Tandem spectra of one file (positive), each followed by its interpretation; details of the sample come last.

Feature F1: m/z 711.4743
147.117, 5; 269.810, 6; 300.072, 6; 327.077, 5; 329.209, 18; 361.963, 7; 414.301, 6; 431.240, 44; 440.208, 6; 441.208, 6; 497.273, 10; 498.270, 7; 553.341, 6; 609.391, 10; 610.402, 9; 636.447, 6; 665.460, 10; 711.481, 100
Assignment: By mass alone: 147.117 C11H15+. RT = 838 s

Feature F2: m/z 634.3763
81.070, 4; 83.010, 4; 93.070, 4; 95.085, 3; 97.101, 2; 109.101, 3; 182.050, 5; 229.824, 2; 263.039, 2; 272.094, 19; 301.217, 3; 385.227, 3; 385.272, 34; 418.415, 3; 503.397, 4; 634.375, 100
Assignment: By mass alone: 109.101 C8H13+, 97.101 C7H13+, 95.085 C7H11+, 93.070 C7H9+, 81.070 C6H9+. RT = 834 s

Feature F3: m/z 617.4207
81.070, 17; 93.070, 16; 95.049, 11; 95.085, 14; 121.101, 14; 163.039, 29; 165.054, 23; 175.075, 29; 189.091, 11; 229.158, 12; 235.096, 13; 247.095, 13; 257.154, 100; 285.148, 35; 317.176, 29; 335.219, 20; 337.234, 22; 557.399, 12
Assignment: Neutral losses: C2H4O2 to 557.399. By mass alone: 95.085 C7H11+, 95.049 C6H7O+, 93.070 C7H9+, 81.070 C6H9+. RT = 831 s

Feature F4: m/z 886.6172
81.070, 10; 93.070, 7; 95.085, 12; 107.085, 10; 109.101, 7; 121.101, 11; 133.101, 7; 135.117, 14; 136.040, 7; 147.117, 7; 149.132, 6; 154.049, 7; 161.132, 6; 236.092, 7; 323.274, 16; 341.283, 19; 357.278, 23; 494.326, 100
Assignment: By mass alone: 161.132 C12H17+, 154.049 C7H8NO3+, 149.132 C11H17+, 147.117 C11H15+, 109.101 C8H13+, 107.085 C8H11+, 95.085 C7H11+, 93.070 C7H9+, 81.070 C6H9+. RT = 856 s

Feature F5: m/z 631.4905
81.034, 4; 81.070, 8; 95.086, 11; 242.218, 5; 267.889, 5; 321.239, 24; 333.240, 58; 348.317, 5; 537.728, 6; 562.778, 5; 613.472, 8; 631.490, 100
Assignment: Tentative formulas, best first: C37H68NaO6+, score 0.18. By mass alone: 95.086 C7H11+, 81.070 C6H9+, 81.034 C5H5O+. RT = 825 s

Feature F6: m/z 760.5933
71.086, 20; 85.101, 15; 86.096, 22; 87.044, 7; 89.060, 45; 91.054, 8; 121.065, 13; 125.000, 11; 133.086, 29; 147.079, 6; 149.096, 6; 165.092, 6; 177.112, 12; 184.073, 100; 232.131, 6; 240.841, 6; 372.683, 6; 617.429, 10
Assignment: By mass alone: 149.096 C10H13O+, 121.065 C8H9O+, 91.054 C7H7+, 89.060 C4H9O2+, 87.044 C4H7O2+, 86.096 C5H12N+, 85.101 C6H13+, 71.086 C5H11+. RT = 842 s

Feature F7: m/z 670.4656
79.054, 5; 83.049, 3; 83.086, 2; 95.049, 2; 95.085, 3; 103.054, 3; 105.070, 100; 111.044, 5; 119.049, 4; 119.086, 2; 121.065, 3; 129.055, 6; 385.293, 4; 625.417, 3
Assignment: Tentative formulas, best first: C35H64N3O9+, score 0.10. By mass alone: 129.055 C6H9O3+, 105.070 C8H9+, 79.054 C6H7+. RT = 869 s

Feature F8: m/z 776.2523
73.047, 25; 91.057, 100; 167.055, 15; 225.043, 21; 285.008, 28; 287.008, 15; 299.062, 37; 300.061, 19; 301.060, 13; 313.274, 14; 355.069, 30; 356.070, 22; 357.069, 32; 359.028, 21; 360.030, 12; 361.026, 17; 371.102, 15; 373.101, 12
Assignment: Likely siloxane background ion. Confidence 0.95. RT = 854 s

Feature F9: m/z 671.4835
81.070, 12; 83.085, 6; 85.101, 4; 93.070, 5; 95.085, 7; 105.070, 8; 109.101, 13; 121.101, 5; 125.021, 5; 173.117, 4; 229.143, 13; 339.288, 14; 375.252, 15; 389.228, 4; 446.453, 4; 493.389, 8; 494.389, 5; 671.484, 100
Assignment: By mass alone: 109.101 C8H13+, 105.070 C8H9+, 95.085 C7H11+, 93.070 C7H9+, 85.101 C6H13+, 83.085 C6H11+, 81.070 C6H9+. RT = 853 s

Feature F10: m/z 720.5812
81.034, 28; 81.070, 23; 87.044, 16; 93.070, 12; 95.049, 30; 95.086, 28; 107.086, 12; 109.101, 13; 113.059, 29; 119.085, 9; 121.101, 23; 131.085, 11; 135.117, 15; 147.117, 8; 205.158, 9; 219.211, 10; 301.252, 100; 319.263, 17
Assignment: Tentative formulas, best first: C40H82NO7S+, score 0.12. By mass alone: 147.117 C11H15+, 131.085 C10H11+, 119.085 C9H11+, 113.059 C6H9O2+, 109.101 C8H13+, 107.086 C8H11+, 95.086 C7H11+, 95.049 C6H7O+, 93.070 C7H9+, 87.044 C4H7O2+, 81.070 C6H9+, 81.034 C5H5O+. RT = 864 s

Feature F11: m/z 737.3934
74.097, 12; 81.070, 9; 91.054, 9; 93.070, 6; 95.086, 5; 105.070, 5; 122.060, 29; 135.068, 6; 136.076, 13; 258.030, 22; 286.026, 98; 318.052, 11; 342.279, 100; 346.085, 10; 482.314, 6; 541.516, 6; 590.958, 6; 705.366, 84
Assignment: Neutral losses: CH4O to 705.366. By mass alone: 136.076 C8H10NO+, 122.060 C7H8NO+, 105.070 C8H9+, 95.086 C7H11+, 93.070 C7H9+, 91.054 C7H7+, 81.070 C6H9+, 74.097 C4H12N+. RT = 835 s

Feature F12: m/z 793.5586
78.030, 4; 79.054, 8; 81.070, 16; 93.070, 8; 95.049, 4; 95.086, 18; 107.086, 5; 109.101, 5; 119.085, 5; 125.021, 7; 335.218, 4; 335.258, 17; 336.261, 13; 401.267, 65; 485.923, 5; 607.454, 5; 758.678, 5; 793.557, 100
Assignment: By mass alone: 119.085 C9H11+, 109.101 C8H13+, 107.086 C8H11+, 95.086 C7H11+, 95.049 C6H7O+, 93.070 C7H9+, 81.070 C6H9+, 79.054 C6H7+. RT = 863 s

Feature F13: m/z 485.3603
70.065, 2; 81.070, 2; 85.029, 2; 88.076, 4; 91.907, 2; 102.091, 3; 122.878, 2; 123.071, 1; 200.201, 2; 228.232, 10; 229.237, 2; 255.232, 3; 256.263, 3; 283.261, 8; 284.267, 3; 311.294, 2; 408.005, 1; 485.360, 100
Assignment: By mass alone: 102.091 C5H12NO+, 88.076 C4H10NO+, 85.029 C4H5O2+, 81.070 C6H9+, 70.065 C4H8N+. RT = 829 s

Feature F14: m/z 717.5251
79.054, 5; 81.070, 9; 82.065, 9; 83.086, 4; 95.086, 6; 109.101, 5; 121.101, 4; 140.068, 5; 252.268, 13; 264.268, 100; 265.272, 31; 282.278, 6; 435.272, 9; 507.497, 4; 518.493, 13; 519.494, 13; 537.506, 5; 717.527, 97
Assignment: By mass alone: 95.086 C7H11+, 82.065 C5H8N+, 81.070 C6H9+, 79.054 C6H7+. RT = 874 s

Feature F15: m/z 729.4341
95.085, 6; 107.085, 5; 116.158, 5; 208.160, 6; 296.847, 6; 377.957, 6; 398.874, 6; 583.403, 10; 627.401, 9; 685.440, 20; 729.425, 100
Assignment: By mass alone: 107.085 C8H11+, 95.085 C7H11+. RT = 822 s

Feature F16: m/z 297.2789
71.086, 37 = C5H11+; 81.070, 83 = C6H9+; 83.086, 79 = C6H11+; 93.070, 59 = C7H9+; 95.086, 92 = C7H11+; 97.065, 30 = C6H9O+; 97.101, 80 = C7H13+; 107.086, 45 = C8H11+; 109.101, 46 = C8H13+; 111.080, 28 = C7H11O+; 111.117, 30 = C8H15+; 121.101, 62; 135.117, 65; 149.132, 54 = C11H17+; 163.149, 27 = C12H19+; 247.242, 100 = C18H31+ (loss of CH6O2); 256.263, 57; 265.253, 61 = C18H33O+ (loss of CH4O)
Assignment: Ion C19H37O2+, likely [M+H]+ of C19H36O2; structure open. Confidence 0.84. RT = 842 s

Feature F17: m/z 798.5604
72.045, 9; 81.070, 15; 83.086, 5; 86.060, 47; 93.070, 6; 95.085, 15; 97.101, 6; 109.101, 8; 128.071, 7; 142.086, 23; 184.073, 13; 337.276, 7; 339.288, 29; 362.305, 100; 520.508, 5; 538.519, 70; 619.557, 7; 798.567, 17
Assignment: By mass alone: 142.086 C7H12NO2+, 128.071 C6H10NO2+, 109.101 C8H13+, 97.101 C7H13+, 95.085 C7H11+, 93.070 C7H9+, 86.060 C4H8NO+, 83.086 C6H11+, 81.070 C6H9+, 72.045 C3H6NO+. RT = 816 s

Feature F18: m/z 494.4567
79.054, 4 = C6H7+; 81.070, 4 = C6H9+; 82.065, 11 = C5H8N+; 93.070, 3; 95.085, 3; 97.102, 3; 169.159, 2; 208.206, 3; 210.222, 16 = C14H28N+; 222.221, 100 = C15H28N+; 240.233, 6 = C15H30NO+; 464.445, 4 = C30H58NO2+ (loss of CH2O); 476.445, 5 = C31H58NO2+ (loss of H2O); 494.462, 3 = C31H60NO3+ precursor
Assignment: A weak lead: Cer 31:2;O2, C31H59NO3, [M+H]+. Confidence 0.58. RT = 864 s

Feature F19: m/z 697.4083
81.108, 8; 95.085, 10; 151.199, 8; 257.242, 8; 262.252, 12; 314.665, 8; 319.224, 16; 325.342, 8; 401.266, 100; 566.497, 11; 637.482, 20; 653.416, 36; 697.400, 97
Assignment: Neutral losses: CO2 to 653.416. By mass alone: 95.085 C7H11+. RT = 858 s

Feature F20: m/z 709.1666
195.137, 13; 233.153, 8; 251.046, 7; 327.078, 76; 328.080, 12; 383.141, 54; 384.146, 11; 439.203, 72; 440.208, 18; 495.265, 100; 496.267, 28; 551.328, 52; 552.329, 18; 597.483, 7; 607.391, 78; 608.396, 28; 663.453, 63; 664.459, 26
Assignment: Not annotated. RT = 850 s

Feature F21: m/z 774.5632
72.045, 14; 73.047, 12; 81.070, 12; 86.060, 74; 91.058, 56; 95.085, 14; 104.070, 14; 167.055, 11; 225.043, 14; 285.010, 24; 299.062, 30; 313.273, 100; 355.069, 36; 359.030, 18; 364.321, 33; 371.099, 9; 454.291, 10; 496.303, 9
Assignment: By mass alone: 104.070 C4H10NO2+, 95.085 C7H11+, 86.060 C4H8NO+, 81.070 C6H9+, 72.045 C3H6NO+. RT = 864 s

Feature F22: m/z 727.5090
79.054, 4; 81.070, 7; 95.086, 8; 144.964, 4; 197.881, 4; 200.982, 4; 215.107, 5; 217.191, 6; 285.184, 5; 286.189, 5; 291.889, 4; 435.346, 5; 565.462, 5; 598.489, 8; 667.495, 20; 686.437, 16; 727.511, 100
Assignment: By mass alone: 95.086 C7H11+, 81.070 C6H9+, 79.054 C6H7+. RT = 858 s

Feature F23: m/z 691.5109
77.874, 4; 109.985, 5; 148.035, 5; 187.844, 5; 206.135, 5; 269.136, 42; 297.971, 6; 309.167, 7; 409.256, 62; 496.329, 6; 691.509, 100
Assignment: Tentative formulas, best first: C39H72NaO8+, score 0.16. RT = 843 s

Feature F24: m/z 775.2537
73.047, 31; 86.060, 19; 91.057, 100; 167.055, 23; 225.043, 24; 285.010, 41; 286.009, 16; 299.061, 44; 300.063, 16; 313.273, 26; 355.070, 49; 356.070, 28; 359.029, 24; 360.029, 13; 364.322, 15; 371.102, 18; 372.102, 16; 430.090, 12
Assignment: Likely siloxane background ion. Confidence 0.95. RT = 853 s

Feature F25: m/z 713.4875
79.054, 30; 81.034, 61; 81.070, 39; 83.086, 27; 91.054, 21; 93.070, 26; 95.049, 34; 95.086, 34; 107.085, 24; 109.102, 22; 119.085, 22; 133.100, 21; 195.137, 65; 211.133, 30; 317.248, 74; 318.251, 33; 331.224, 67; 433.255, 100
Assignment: By mass alone: 119.085 C9H11+, 109.102 C8H13+, 107.085 C8H11+, 95.086 C7H11+, 95.049 C6H7O+, 93.070 C7H9+, 91.054 C7H7+, 83.086 C6H11+, 81.070 C6H9+, 81.034 C5H5O+, 79.054 C6H7+. RT = 824 s

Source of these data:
The study covers: Homo sapiens, Solanum lycopersicum
Instrument: Q Exactive
Run details: extract: 70/30 methanol/water, SPE; material: human fecal extract; group: mixture percent fecal 1_fecal 2_tomato_serum: 100_0_0_0; method: C18 chromatography, positive mode, Q Exactive
Project: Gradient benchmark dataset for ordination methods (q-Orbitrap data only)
